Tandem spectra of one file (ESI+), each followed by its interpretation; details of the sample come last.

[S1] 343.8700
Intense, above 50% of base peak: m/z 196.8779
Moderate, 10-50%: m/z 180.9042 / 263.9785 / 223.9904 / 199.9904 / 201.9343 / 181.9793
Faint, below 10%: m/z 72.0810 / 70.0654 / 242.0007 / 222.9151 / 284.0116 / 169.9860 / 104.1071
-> Reads as inorganic or metal-containing ion. Observed at 0.2 min.

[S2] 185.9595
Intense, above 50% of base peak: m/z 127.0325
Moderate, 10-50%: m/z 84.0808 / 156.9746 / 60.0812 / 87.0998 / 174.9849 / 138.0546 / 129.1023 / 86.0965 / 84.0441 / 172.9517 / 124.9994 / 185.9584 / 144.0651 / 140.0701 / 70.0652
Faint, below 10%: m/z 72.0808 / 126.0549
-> No confident formula. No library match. Observed at 0.3 min.

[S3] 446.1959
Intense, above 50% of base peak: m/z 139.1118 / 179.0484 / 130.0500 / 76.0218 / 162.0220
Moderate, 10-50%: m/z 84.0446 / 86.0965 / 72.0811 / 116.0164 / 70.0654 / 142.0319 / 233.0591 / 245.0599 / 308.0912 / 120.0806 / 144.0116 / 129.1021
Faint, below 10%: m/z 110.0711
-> Ion C19H32N3O7S+, likely [M+H]+ of C19H31N3O7S; structure open. Class: Carboxylic acids and derivatives. Observed at 2.8 min.
Fragment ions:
- m/z 70.0654 C4H8N+
- m/z 72.0811 C4H10N+
- m/z 76.0218 C2H6NS+
- m/z 84.0446 C4H6NO+
- m/z 86.0965 C5H12N+
- m/z 110.0711 C5H8N3+
- m/z 116.0164 C4H6NOS+
- m/z 120.0806 C8H10N+
- m/z 129.1021 C6H13N2O+
- m/z 130.0500 C5H8NO3+
- m/z 139.1118 C9H15O+
- m/z 142.0319 C6H8NOS+
- m/z 144.0116 C5H6NO2S+
- m/z 162.0220 C5H8NO3S+
- m/z 308.0912 C10H18N3O6S+
Chance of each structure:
- GSHNA, CCCCCC1OC(O)CC1SCC(NC(=O)CCC(N)C(=O)O)C(=O)NCC(=O)O as [M+H-H2O]+ 6%
- CCCCC=CC(CC=O)SCC(NC(=O)CCC(N)C(=O)O)C(=O)NCC(=O)O as [M+H]+ 4%
- 4-hydroxynonenal glutathione, CCCCCC(O)C(CC=O)SCC(NC(=O)CCC(N)C(=O)O)C(=O)NCC(=O)O as [M+H-H2O]+ 3%
- something else 87%

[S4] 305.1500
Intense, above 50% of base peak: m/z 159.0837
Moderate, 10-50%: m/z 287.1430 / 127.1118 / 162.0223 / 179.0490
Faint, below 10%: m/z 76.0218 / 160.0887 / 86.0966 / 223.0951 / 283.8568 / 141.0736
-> Low-mass fragments fit 127.1118 C8H15O+, 86.0966 C5H12N+. No confident formula. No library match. Observed at 3.2 min.

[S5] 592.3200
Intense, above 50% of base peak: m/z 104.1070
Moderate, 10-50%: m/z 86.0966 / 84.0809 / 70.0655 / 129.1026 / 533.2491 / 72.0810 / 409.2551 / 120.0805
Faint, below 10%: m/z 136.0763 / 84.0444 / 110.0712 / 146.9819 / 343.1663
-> Tentative composition C26H52NNaO10P+. Class: Glycerophospholipids. Observed at 3.7 min.
Fragment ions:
- m/z 70.0655 C4H8N+
- m/z 72.0810 C4H10N+
- m/z 84.0444 C4H6NO+
- m/z 84.0809 C5H10N+
- m/z 86.0966 C5H12N+
- m/z 104.1070 C5H14NO+
- m/z 120.0805 C8H10N+
- m/z 136.0763 C8H10NO+
- m/z 146.9819 C2H5NaO4P+
- m/z 409.2551 C21H38NaO6+
- m/z 533.2491 C23H43NaO10P+ (C3H9N lost)

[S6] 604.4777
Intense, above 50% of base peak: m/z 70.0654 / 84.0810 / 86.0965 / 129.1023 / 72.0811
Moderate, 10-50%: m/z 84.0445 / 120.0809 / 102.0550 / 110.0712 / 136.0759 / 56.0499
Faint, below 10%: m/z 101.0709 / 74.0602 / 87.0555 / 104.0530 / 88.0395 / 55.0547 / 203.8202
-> Low-mass fragments fit 136.0759 C8H10NO+, 129.1023 C6H13N2O+, 120.0809 C8H10N+, 110.0712 C5H8N3+, 102.0550 C4H8NO2+, 101.0709 C4H9N2O+, 88.0395 C3H6NO2+, 87.0555 C3H7N2O+, 86.0965 C5H12N+, 84.0810 C5H10N+, 84.0445 C4H6NO+, 74.0602 C3H8NO+, 72.0811 C4H10N+, 70.0654 C4H8N+, 56.0499 C3H6N+, 55.0547 C4H7+. Commonly read as 136.0759 (tyrosine immonium), 120.0809 (phenylalanine immonium), 110.0712 (histidine immonium), though other structures fit. No confident formula. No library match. Observed at 3.8 min.

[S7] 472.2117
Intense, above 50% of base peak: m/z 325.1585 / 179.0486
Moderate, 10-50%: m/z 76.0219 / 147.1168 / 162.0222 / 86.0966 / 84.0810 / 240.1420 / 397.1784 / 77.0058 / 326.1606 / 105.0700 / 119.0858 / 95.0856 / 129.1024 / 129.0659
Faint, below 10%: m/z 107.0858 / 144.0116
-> Ion C21H34N3O7S+, likely [M+H]+ of C21H33N3O7S; structure open. Class: Carboxylic acids and derivatives. Observed at 3.8 min.
Fragment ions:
- m/z 76.0219 C2H6NS+
- m/z 77.0058 C2H5OS+
- m/z 84.0810 C5H10N+
- m/z 86.0966 C5H12N+
- m/z 95.0856 C7H11+
- m/z 105.0700 C8H9+
- m/z 107.0858 C8H11+
- m/z 119.0858 C9H11+
- m/z 129.0659 C5H9N2O2+
- m/z 129.1024 C6H13N2O+
- m/z 144.0116 C5H6NO2S+
- m/z 147.1168 C11H15+
- m/z 162.0222 C5H8NO3S+
- m/z 240.1420 C13H22NOS+
- m/z 325.1585 C16H25N2O3S+
- m/z 397.1784 C19H29N2O5S+ (C2H5NO2 lost)

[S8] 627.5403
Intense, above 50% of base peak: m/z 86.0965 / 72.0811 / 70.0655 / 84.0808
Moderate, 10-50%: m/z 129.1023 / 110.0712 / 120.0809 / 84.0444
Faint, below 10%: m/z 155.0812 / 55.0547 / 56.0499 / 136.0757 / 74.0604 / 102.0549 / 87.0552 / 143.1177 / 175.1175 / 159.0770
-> Low-mass fragments fit 155.0812 C7H11N2O2+, 136.0757 C8H10NO+, 129.1023 C6H13N2O+, 120.0809 C8H10N+, 110.0712 C5H8N3+, 102.0549 C4H8NO2+, 86.0965 C5H12N+, 84.0808 C5H10N+, 84.0444 C4H6NO+, 74.0604 C3H8NO+, 72.0811 C4H10N+, 70.0655 C4H8N+, 56.0499 C3H6N+, 55.0547 C4H7+. Commonly read as 120.0809 (phenylalanine immonium), 110.0712 (histidine immonium), 86.0965 (leucine or isoleucine immonium), though other structures fit. No confident formula. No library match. Observed at 3.9 min.

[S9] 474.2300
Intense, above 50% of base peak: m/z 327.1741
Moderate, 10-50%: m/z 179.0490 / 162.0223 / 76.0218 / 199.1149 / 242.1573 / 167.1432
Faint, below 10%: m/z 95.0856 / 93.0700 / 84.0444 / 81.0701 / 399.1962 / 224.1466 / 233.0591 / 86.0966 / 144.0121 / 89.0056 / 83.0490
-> Candidate ion formulas, none certain: C26H36NO5S+ (93% of fragment height). Assuming C26H36NO5S+: peaks explained: 327.1741 C24H23O+, 242.1573 C13H24NOS+, 233.0591 C16H9O2+, 224.1466 C13H22NS+, 199.1149 C11H19OS+, 179.0490 C13H7O+, 167.1432 C11H19O+, 162.0223 C5H8NO3S+, 144.0121 C5H6NO2S+, 95.0856 C7H11+, 93.0700 C7H9+, 89.0056 C3H5OS+, 86.0966 C5H12N+, 84.0444 C4H6NO+, 83.0490 C5H7O+, 81.0701 C6H9+, 76.0218 C2H6NS+. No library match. Observed at 4.1 min.

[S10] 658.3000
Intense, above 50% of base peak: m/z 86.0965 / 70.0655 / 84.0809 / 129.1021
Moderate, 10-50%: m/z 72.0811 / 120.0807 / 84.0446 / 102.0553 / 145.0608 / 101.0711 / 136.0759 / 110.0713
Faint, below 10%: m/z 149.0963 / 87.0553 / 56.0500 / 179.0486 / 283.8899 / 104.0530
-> Low-mass fragments fit 149.0963 C10H13O+, 145.0608 C5H9N2O3+, 136.0759 C8H10NO+, 129.1021 C6H13N2O+, 120.0807 C8H10N+, 110.0713 C5H8N3+, 102.0553 C4H8NO2+, 101.0711 C4H9N2O+, 87.0553 C3H7N2O+, 86.0965 C5H12N+, 84.0809 C5H10N+, 84.0446 C4H6NO+, 72.0811 C4H10N+, 70.0655 C4H8N+, 56.0500 C3H6N+. Commonly read as 120.0807 (phenylalanine immonium), 86.0965 (leucine or isoleucine immonium), 84.0809 (lysine or pipecolate immonium), though other structures fit. No confident formula. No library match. Observed at 4.1 min.

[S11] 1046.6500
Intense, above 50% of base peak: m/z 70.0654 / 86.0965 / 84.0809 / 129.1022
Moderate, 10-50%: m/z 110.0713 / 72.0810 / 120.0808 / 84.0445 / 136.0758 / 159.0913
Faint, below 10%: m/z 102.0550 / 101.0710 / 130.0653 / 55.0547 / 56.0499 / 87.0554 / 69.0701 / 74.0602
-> Low-mass fragments fit 159.0913 C10H11N2+, 136.0758 C8H10NO+, 130.0653 C9H8N+, 129.1022 C6H13N2O+, 120.0808 C8H10N+, 110.0713 C5H8N3+, 102.0550 C4H8NO2+, 101.0710 C4H9N2O+, 87.0554 C3H7N2O+, 86.0965 C5H12N+, 84.0809 C5H10N+, 84.0445 C4H6NO+, 72.0810 C4H10N+, 70.0654 C4H8N+, 69.0701 C5H9+, 56.0499 C3H6N+, 55.0547 C4H7+. Commonly read as 159.0913 (tryptophan immonium), 136.0758 (tyrosine immonium), 120.0808 (phenylalanine immonium), though other structures fit. No confident formula. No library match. Observed at 4.6 min.

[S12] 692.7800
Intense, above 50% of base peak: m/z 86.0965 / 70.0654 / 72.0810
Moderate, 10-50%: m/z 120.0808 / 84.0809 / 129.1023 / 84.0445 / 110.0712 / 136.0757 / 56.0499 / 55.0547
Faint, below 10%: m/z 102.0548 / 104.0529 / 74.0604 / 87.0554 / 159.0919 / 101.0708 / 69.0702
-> Low-mass fragments fit 159.0919 C10H11N2+, 136.0757 C8H10NO+, 129.1023 C6H13N2O+, 120.0808 C8H10N+, 110.0712 C5H8N3+, 102.0548 C4H8NO2+, 101.0708 C4H9N2O+, 87.0554 C3H7N2O+, 86.0965 C5H12N+, 84.0809 C5H10N+, 84.0445 C4H6NO+, 74.0604 C3H8NO+, 72.0810 C4H10N+, 70.0654 C4H8N+, 69.0702 C5H9+, 56.0499 C3H6N+, 55.0547 C4H7+. Commonly read as 136.0757 (tyrosine immonium), 120.0808 (phenylalanine immonium), 110.0712 (histidine immonium), though other structures fit. No confident formula. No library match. Observed at 4.8 min.

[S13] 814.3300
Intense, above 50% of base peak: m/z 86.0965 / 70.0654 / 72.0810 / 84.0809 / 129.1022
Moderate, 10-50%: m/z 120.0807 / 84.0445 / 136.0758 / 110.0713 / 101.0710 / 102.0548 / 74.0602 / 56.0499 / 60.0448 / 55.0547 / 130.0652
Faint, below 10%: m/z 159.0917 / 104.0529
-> Low-mass fragments fit 159.0917 C10H11N2+, 136.0758 C8H10NO+, 130.0652 C9H8N+, 129.1022 C6H13N2O+, 120.0807 C8H10N+, 110.0713 C5H8N3+, 102.0548 C4H8NO2+, 101.0710 C4H9N2O+, 86.0965 C5H12N+, 84.0809 C5H10N+, 84.0445 C4H6NO+, 74.0602 C3H8NO+, 72.0810 C4H10N+, 70.0654 C4H8N+, 60.0448 C2H6NO+, 56.0499 C3H6N+, 55.0547 C4H7+. Commonly read as 136.0758 (tyrosine immonium), 120.0807 (phenylalanine immonium), 110.0713 (histidine immonium), though other structures fit. No confident formula. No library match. Observed at 5.0 min.

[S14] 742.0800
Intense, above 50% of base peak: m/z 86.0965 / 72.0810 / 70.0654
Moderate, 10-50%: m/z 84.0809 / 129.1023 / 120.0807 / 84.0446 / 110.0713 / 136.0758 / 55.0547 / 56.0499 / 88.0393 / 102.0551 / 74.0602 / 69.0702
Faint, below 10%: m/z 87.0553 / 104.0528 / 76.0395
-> Low-mass fragments fit 136.0758 C8H10NO+, 129.1023 C6H13N2O+, 120.0807 C8H10N+, 110.0713 C5H8N3+, 102.0551 C4H8NO2+, 88.0393 C3H6NO2+, 87.0553 C3H7N2O+, 86.0965 C5H12N+, 84.0809 C5H10N+, 84.0446 C4H6NO+, 76.0395 C2H6NO2+, 74.0602 C3H8NO+, 72.0810 C4H10N+, 70.0654 C4H8N+, 69.0702 C5H9+, 56.0499 C3H6N+, 55.0547 C4H7+. Commonly read as 136.0758 (tyrosine immonium), 120.0807 (phenylalanine immonium), 110.0713 (histidine immonium), though other structures fit. No confident formula. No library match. Observed at 5.2 min.

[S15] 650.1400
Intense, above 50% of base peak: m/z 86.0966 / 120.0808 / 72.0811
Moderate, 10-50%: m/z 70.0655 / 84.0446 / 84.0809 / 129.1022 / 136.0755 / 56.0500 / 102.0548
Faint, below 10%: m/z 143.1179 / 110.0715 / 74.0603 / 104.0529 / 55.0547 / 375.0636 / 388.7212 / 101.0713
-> Low-mass fragments fit 143.1179 C7H15N2O+, 136.0755 C8H10NO+, 129.1022 C6H13N2O+, 120.0808 C8H10N+, 110.0715 C5H8N3+, 102.0548 C4H8NO2+, 101.0713 C4H9N2O+, 86.0966 C5H12N+, 84.0809 C5H10N+, 84.0446 C4H6NO+, 74.0603 C3H8NO+, 72.0811 C4H10N+, 70.0655 C4H8N+, 56.0500 C3H6N+, 55.0547 C4H7+. Commonly read as 136.0755 (tyrosine immonium), 120.0808 (phenylalanine immonium), 86.0966 (leucine or isoleucine immonium), though other structures fit. No confident formula. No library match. Observed at 5.3 min.

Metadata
Species: Mus musculus
MS platform: Q Exactive
Preparation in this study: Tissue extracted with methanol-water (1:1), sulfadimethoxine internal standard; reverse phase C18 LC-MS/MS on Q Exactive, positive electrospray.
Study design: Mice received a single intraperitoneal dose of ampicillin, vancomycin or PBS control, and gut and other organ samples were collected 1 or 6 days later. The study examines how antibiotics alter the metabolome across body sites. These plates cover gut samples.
Extract: methanol-water (1:1)
Material: esophagus
Method: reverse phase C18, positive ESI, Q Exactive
Title: ABX 3D Mouse Plates 1-16
Keywords: 3DMouse
